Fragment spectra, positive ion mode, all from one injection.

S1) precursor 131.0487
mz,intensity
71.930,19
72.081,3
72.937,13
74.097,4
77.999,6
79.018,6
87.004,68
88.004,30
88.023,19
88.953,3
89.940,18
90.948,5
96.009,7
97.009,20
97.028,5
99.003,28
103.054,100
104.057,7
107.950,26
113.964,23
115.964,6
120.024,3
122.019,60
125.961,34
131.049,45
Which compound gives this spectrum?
Composition C9H7O+; not identified further. May be an in-source fragment. Some main peaks are unassigned, so the spectrum may be mixed. RT 4.7 min.

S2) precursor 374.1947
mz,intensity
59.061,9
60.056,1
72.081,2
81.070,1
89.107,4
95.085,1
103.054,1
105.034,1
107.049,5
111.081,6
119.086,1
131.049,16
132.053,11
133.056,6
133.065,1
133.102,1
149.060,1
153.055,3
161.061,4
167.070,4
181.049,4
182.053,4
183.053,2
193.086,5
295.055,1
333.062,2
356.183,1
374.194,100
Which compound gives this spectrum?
Low-mass fragments fit 133.102 C10H13+, 119.086 C9H11+, 111.081 C7H11O+, 103.054 C8H7+, 95.085 C7H11+, 89.107 C4H13N2+, 81.070 C6H9+, 72.081 C4H10N+, 59.061 C2H7N2+. RT 4.5 min.

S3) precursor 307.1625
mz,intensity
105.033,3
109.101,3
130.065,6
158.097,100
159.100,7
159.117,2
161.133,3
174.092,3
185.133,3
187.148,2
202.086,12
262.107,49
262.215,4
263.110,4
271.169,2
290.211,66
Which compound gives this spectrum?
No annotation. RT 4.6 min.

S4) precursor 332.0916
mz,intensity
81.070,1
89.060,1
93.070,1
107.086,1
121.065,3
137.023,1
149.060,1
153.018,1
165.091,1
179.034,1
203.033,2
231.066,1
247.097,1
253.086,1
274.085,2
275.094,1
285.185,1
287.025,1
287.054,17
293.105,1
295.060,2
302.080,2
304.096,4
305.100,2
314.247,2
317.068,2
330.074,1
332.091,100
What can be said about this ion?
Best ion formula, uncertain: C20H14NO4+. RT 4.2 min.

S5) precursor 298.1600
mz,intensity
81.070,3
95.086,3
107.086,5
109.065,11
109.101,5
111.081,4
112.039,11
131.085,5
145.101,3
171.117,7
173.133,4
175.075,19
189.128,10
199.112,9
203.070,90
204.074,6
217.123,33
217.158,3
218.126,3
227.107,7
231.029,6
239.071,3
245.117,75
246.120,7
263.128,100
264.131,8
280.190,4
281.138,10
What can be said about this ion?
Low-mass fragments fit 131.085 C10H11+, 112.039 C5H6NO2+, 109.065 C7H9O+. RT 4.3 min.

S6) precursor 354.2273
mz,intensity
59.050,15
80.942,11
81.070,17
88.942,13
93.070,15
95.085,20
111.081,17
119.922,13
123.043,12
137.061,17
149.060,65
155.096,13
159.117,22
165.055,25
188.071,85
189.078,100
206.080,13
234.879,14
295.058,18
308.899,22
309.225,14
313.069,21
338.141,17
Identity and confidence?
Best ion formula, uncertain: C19H32NO5+. RT 4.8 min.
Ranked candidates for C19H28O5 [M+NH4]+: miliusane I, COC1CC(=O)C2(CC(=O)OC2C=C(C)CCC=C(C)C)CC1O (10%); something else (90%)
Annotated peaks: 59.050 C3H7O+; 81.070 C6H9+; 93.070 C7H9+; 95.085 C7H11+; 111.081 C7H11O+; 123.043 C7H7O2+; 137.061 C8H9O2+; 149.060 C9H9O2+; 159.117 C12H15+; 165.055 C9H9O3+; 188.071 C11H10NO2+; 189.078 C11H11NO2+•

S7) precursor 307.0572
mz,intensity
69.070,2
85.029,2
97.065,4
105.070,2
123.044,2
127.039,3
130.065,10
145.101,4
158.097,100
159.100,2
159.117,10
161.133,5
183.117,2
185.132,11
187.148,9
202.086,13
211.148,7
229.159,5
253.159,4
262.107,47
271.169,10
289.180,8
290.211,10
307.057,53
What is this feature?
Low-mass fragments fit 130.065 C9H8N+. RT 4.5 min.

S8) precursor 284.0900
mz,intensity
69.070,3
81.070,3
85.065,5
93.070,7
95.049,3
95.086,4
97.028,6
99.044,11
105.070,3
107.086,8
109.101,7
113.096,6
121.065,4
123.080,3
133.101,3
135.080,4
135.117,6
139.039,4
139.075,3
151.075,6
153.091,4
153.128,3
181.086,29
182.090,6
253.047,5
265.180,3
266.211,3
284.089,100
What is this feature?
Best ion formula, uncertain: C14H15NNaO4+. Another ion of the same compound would help confirm this. RT 4.8 min.
Annotated peaks: 69.070 C5H9+; 81.070 C6H9+; 85.065 C5H9O+; 93.070 C7H9+; 95.049 C6H7O+; 95.086 C7H11+; 97.028 C5H5O2+; 99.044 C5H7O2+; 105.070 C8H9+; 107.086 C8H11+; 109.101 C8H13+; 121.065 C8H9O+; 123.080 C8H11O+; 133.101 C10H13+; 135.080 C9H11O+; 139.039 C7H7O3+; 139.075 C8H11O2+; 151.075 C9H11O2+; 153.091 C9H13O2+; 181.086 C10H13O3+; 253.047 C13H10NaO4+ loss of CH5N; 284.089 C14H15NNaO4+ (precursor)

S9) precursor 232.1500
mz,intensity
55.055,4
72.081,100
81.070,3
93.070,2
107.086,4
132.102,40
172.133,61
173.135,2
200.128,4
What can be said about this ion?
Low-mass fragments fit 72.081 C4H10N+. RT 4.5 min.

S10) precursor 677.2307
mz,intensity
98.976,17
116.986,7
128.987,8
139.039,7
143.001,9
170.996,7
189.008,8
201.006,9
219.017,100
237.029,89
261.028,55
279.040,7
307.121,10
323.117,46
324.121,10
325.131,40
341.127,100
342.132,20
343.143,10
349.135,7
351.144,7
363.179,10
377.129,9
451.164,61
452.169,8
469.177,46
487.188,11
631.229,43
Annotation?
Low-mass fragments fit 139.039 C7H7O3+. Candidate ion formulas, none certain: C33H38N2NaO12+, score 0.32; C35H37N2O12+, score 0.08; C27H41N4O14S+, score 0.08. RT 4.6 min.

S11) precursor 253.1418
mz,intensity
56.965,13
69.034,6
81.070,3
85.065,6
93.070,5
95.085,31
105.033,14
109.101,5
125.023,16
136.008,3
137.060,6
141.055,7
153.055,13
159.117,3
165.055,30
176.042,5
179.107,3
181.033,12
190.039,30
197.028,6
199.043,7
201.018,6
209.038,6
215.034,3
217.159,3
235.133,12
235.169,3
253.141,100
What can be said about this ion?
Low-mass fragments fit 159.117 C12H15+, 125.023 C6H5O3+, 109.101 C8H13+, 95.085 C7H11+, 93.070 C7H9+, 85.065 C5H9O+, 81.070 C6H9+, 69.034 C4H5O+. RT 4.3 min.

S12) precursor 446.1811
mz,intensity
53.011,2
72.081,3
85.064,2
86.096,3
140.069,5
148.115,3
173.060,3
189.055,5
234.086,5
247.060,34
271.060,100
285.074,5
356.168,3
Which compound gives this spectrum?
Best ion formula, uncertain: C23H28NO8+. RT 4.4 min.
Annotated peaks: 189.055 C11H9O3+; 247.060 C13H11O5+; 271.060 C15H11O5+; 285.074 C16H13O5+

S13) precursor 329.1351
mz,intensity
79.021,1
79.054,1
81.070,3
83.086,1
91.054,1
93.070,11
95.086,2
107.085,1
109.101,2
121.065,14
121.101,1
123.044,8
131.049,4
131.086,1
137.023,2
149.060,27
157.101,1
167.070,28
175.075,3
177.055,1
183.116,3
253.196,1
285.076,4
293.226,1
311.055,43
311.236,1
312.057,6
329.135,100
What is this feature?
Low-mass fragments fit 123.044 C7H7O2+, 121.065 C8H9O+, 93.070 C7H9+, 81.070 C6H9+. RT 4.3 min.

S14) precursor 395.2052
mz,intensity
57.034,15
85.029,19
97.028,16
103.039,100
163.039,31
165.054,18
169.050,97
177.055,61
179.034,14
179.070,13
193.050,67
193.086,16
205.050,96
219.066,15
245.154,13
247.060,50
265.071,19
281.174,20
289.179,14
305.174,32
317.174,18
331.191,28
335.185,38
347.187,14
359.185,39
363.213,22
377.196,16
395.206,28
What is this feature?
Best ion formula, uncertain: C21H31O7+. RT 4.5 min.
Annotated peaks: 57.034 C3H5O+; 85.029 C4H5O2+; 97.028 C5H5O2+; 103.039 C4H7O3+; 163.039 C9H7O3+; 165.054 C9H9O3+; 169.050 C8H9O4+; 177.055 C10H9O3+; 179.034 C9H7O4+; 179.070 C10H11O3+; 193.050 C10H9O4+; 193.086 C11H13O3+; 205.050 C11H9O4+; 219.066 C12H11O4+; 245.154 C16H21O2+; 265.071 C13H13O6+; 281.174 C16H25O4+; 289.179 C18H25O3+; 305.174 C18H25O4+ loss of C3H6O3; 317.174 C19H25O4+ loss of C2H6O3; 331.191 C20H27O4+ loss of CH2O2 + H2O; 335.185 C19H27O5+ loss of C2H4O2; 347.187 C20H27O5+ loss of CH4O2; 359.185 C21H27O5+ loss of 2 H2O; 377.196 C21H29O6+ loss of H2O; 395.206 C21H31O7+ (precursor)

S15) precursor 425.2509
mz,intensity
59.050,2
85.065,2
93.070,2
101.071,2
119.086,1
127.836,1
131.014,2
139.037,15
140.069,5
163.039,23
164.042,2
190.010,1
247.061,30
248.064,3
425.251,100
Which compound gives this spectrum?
Low-mass fragments fit 101.071 C4H9N2O+, 93.070 C7H9+, 59.050 C3H7O+. RT 4.8 min.

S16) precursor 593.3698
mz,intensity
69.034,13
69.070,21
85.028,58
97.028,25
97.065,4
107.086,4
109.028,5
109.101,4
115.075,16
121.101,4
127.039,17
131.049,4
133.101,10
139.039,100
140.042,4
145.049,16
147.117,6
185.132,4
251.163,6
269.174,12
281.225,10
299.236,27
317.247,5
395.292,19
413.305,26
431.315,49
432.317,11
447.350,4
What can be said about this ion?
Best ion formula, uncertain: C33H53O9+. RT 4.7 min.
Ranked candidates for C33H52O9 [M+H]+: CC1CCC2(OC1)OC1CC3C4CCC5CC(OC6OC(CO)C(O)C(O)C6O)CCC5(C)C4C(=O)CC3(C)C1C2C (8%); Agavoside A, CC1CCC2(OC1)OC1CC3C4CCC5CC(OC6OC(CO)C(O)C(O)C6O)CCC5(C)C4CC(=O)C3(C)C1C2C (5%); something else (87%)
Annotated peaks: 69.034 C4H5O+; 69.070 C5H9+; 85.028 C4H5O2+; 97.028 C5H5O2+; 97.065 C6H9O+; 107.086 C8H11+; 109.028 C6H5O2+; 115.075 C6H11O2+; 121.101 C9H13+; 127.039 C6H7O3+; 131.049 C9H7O+; 133.101 C10H13+; 139.039 C7H7O3+; 145.049 C6H9O4+; 147.117 C11H15+; 185.132 C14H17+; 269.174 C15H25O4+; 281.225 C21H29+; 299.236 C21H31O+; 317.247 C21H33O2+; 395.292 C27H39O2+; 413.305 C27H41O3+; 431.315 C27H43O4+

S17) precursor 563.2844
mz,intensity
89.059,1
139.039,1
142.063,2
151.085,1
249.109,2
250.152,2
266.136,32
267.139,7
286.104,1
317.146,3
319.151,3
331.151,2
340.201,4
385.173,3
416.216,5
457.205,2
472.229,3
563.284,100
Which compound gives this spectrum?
Best ion formula, uncertain: C29H40N4NaO6+. RT 4.8 min.
Ranked candidates for C29H40N4O6 [M+Na]+: Phoenistatin, CCC1(C)NC(=O)C(CCCCCC(=O)C2CO2)NC(=O)C2CCCN2C(=O)C(Cc2ccccc2)NC1=O (22%); something else (78%)
Annotated peaks: 142.063 C8H9NNa+; 250.152 C11H21N3NaO2+; 385.173 C19H26N2NaO5+; 457.205 C21H30N4NaO6+; 563.284 C29H40N4NaO6+ (precursor)

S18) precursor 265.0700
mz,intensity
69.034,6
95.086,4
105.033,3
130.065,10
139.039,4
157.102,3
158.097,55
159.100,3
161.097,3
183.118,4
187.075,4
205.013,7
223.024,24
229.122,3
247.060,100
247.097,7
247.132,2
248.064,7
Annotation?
Best ion formula, uncertain: C13H13O6+. RT 4.6 min.
Annotated peaks: 69.034 C4H5O+; 187.075 C12H11O2+ loss of CH2O4; 223.024 C10H7O6+ loss of C3H6; 247.060 C13H11O5+ loss of H2O

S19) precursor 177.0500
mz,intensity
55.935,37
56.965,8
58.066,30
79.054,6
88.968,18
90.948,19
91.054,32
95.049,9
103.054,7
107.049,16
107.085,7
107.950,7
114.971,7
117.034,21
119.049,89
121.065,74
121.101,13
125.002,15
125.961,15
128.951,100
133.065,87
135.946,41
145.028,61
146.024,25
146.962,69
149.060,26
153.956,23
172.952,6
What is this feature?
Unassigned. RT 4.4 min.

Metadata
Mass spectrometer: Q-Exactive plus
Method: MS1 resolution 17K, TOP8
Dose: concentration level 1
Material: NIH standard mixture
Run type: standard
Dataset: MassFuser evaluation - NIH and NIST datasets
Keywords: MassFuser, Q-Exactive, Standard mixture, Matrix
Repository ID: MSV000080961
